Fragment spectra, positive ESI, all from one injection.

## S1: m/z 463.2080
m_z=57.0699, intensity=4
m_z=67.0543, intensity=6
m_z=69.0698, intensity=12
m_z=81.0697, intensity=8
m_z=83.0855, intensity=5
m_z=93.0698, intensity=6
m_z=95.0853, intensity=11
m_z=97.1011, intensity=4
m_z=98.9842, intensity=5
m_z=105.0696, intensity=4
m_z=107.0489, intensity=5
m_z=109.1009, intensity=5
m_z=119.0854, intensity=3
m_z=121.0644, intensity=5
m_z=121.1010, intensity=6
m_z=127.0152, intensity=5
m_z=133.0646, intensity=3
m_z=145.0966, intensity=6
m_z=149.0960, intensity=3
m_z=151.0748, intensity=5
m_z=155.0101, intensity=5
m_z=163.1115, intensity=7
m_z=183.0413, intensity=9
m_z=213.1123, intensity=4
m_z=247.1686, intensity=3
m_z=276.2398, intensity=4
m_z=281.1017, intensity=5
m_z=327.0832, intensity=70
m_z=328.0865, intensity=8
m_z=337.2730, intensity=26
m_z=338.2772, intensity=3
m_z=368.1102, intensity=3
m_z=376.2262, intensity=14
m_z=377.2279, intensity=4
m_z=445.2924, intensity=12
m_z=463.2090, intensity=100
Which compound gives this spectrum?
Ion formula probably C26H32NaO6+. It comes off at 6.9 min.
Annotated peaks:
- 463.2090 = precursor
- 327.0832 = C16H16NaO6+
- 281.1017 = C14H17O6+
- 247.1686 = C16H23O2+
- 213.1123 = C11H17O4+
- 183.0413 = C10H8NaO2+
- 163.1115 = C11H15O+
- 151.0748 = C9H11O2+
- 149.0960 = C10H13O+
- 133.0646 = C9H9O+
- 127.0152 = C7H4NaO+
- 121.0644 = C8H9O+
- 119.0854 = C9H11+
- 109.1009 = C8H13+
- 107.0489 = C7H7O+
- 105.0696 = C8H9+
- 97.1011 = C7H13+
- 95.0853 = C7H11+
- 93.0698 = C7H9+
- 83.0855 = C6H11+
- 81.0697 = C6H9+
- 69.0698 = C5H9+
- 67.0543 = C5H7+
- 57.0699 = C4H9+

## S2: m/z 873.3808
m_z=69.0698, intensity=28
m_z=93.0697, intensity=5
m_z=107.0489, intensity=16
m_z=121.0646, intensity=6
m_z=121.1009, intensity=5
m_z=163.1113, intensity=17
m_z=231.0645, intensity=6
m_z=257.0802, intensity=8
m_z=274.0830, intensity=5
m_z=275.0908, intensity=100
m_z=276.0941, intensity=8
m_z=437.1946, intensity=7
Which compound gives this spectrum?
By mass alone: 163.1113 C11H15O+, 121.0646 C8H9O+, 107.0489 C7H7O+, 69.0698 C5H9+. No confident formula. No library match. It comes off at 6.9 min.

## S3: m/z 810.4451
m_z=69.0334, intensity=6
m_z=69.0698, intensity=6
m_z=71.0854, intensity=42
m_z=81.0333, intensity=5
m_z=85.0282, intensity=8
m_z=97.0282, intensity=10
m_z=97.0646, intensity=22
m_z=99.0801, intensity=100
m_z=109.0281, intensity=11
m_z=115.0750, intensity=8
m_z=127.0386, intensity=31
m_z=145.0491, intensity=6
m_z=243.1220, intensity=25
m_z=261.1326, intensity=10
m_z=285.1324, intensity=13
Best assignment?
C38H68NO17+; most likely C38H64O17 as [M+NH4]+. No structure assigned. It comes off at 6.9 min.
Annotated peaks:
- 285.1324 = C14H21O6+
- 261.1326 = C12H21O6+
- 243.1220 = C12H19O5+
- 145.0491 = C6H9O4+
- 127.0386 = C6H7O3+
- 115.0750 = C6H11O2+
- 109.0281 = C6H5O2+
- 99.0801 = C6H11O+
- 97.0646 = C6H9O+
- 97.0282 = C5H5O2+
- 85.0282 = C4H5O2+
- 81.0333 = C5H5O+
- 71.0854 = C5H11+
- 69.0698 = C5H9+
- 69.0334 = C4H5O+

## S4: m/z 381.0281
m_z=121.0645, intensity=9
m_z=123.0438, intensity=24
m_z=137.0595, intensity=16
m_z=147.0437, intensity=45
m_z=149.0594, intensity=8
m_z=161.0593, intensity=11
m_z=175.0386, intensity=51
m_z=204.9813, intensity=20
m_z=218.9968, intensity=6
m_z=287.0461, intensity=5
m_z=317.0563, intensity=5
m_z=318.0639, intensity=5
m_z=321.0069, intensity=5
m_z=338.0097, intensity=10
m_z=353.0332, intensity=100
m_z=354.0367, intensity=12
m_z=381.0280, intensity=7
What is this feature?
Ion formula probably C18H15Cl2O5+. It comes off at 6.9 min.
Annotated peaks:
- 381.0280 = precursor
- 353.0332 = C17H15Cl2O4+ loss of CO
- 338.0097 = C16H12Cl2O4+•
- 321.0069 = C16H11Cl2O3+ loss of C2H4O2
- 317.0563 = C17H14ClO4+ loss of CHClO
- 287.0461 = C16H12ClO3+ loss of C2H3ClO2
- 218.9968 = C9H9Cl2O2+
- 204.9813 = C8H7Cl2O2+
- 175.0386 = C10H7O3+
- 161.0593 = C10H9O2+
- 149.0594 = C9H9O2+
- 147.0437 = C9H7O2+
- 137.0595 = C8H9O2+
- 123.0438 = C7H7O2+
- 121.0645 = C8H9O+

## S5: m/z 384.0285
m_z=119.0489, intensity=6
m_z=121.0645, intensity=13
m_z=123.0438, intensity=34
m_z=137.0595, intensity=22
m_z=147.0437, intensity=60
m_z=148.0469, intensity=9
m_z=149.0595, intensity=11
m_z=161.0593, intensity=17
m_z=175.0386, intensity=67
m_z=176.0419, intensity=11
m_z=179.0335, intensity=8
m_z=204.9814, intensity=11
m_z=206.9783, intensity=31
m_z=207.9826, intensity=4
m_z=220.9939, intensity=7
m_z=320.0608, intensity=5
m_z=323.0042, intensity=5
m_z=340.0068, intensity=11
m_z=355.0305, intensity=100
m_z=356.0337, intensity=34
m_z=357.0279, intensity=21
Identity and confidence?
Probably not a sample metabolite as such: calcium adduct ion, CaC13H16N2O7S+. It comes off at 6.9 min.

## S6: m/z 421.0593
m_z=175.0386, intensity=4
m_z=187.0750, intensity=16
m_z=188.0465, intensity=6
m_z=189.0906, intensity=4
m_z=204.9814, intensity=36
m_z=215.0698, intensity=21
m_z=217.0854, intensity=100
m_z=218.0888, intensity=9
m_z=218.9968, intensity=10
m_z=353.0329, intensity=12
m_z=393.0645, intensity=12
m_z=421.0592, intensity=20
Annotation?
Ion formula probably C21H19Cl2O5+. It comes off at 6.9 min.
Annotated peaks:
- 421.0592 = precursor
- 393.0645 = C20H19Cl2O4+ loss of CO
- 353.0329 = C17H15Cl2O4+ loss of C4H4O
- 218.9968 = C9H9Cl2O2+
- 217.0854 = C13H13O3+
- 215.0698 = C13H11O3+
- 204.9814 = C8H7Cl2O2+
- 189.0906 = C12H13O2+
- 187.0750 = C12H11O2+
- 175.0386 = C10H7O3+

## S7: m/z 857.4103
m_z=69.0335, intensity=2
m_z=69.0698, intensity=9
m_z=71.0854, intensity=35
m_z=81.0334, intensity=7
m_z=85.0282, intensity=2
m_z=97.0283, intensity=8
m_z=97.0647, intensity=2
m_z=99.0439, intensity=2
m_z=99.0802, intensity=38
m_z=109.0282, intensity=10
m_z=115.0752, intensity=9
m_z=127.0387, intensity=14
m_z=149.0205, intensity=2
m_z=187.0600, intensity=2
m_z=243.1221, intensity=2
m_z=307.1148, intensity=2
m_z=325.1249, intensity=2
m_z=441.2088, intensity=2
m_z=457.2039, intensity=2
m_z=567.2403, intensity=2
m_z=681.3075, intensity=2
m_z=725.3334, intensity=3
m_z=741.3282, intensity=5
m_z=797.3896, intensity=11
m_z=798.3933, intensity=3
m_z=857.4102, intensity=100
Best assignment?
Ion formula probably C40H66NaO18+. Another ion of the same compound would help confirm this. It comes off at 6.9 min.
Annotated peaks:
- 857.4102 = precursor
- 797.3896 = C38H62NaO16+ loss of C2H4O2
- 741.3282 = C34H54NaO16+
- 725.3334 = C34H54NaO15+
- 681.3075 = C32H50NaO14+
- 567.2403 = C26H40NaO12+
- 457.2039 = C20H34NaO10+
- 441.2088 = C20H34NaO9+
- 325.1249 = C14H22NaO7+
- 307.1148 = C14H20NaO6+
- 243.1221 = C12H19O5+
- 187.0600 = C8H11O5+
- 149.0205 = C6H6NaO3+
- 127.0387 = C6H7O3+
- 115.0752 = C6H11O2+
- 109.0282 = C6H5O2+
- 99.0802 = C6H11O+
- 99.0439 = C5H7O2+
- 97.0647 = C6H9O+
- 97.0283 = C5H5O2+
- 85.0282 = C4H5O2+
- 81.0334 = C5H5O+
- 71.0854 = C5H11+
- 69.0698 = C5H9+
- 69.0335 = C4H5O+

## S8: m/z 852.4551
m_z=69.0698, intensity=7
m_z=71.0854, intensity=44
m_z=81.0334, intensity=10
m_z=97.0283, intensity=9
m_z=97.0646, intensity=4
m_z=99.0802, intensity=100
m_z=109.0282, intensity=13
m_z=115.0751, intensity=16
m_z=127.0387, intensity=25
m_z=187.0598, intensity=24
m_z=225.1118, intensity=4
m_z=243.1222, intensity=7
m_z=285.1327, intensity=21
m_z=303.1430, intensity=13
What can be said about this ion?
Ion formula probably C40H70NO18+. Another ion of the same compound would help confirm this. It comes off at 6.9 min.
Annotated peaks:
- 303.1430 = C14H23O7+
- 285.1327 = C14H21O6+
- 243.1222 = C12H19O5+
- 225.1118 = C12H17O4+
- 187.0598 = C8H11O5+
- 127.0387 = C6H7O3+
- 115.0751 = C6H11O2+
- 109.0282 = C6H5O2+
- 99.0802 = C6H11O+
- 97.0646 = C6H9O+
- 97.0283 = C5H5O2+
- 81.0334 = C5H5O+
- 71.0854 = C5H11+
- 69.0698 = C5H9+

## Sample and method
Organism or sample type: Alternaria
Acquired on: Q Exactive
Extract: ethyl acetate
Method: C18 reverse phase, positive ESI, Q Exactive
Material: fungal culture extract
Time: 3 weeks
Data set: Chemical and Genetic Fungal Diversity
Accession: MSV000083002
